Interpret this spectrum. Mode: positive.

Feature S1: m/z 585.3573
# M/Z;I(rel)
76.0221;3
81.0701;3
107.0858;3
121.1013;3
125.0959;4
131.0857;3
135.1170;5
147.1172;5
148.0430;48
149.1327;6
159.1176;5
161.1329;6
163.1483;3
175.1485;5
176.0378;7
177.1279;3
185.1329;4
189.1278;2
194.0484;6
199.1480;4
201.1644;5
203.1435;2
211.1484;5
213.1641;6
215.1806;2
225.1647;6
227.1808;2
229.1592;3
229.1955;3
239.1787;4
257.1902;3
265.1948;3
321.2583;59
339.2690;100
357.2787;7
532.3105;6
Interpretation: Ion formula probably C30H53N2O7S+. Likely class: Steroids and steroid derivatives. Elutes at 5.4 min.

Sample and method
Instrument: Q Exactive
Preparation in this study: Bile acids coupled to amino acids using ethyl chloroformate and triethylamine with NaHCO3 or NaOH; mixtures analysed by positive mode LC-MS/MS on a Q Exactive.
Run type: standard
Method: Q Exactive, positive mode LC-MS/MS
Material: synthetic conjugated bile acid mixture (bile acids CA, CDCA, DCA, HDCA, UDCA, aMCA, bMCA, gMCA with amino acids)
Project: Synthetic Conjugated Bile Acid Mixtures qexactive
Tags: bile acids, synthesis, standards
MassIVE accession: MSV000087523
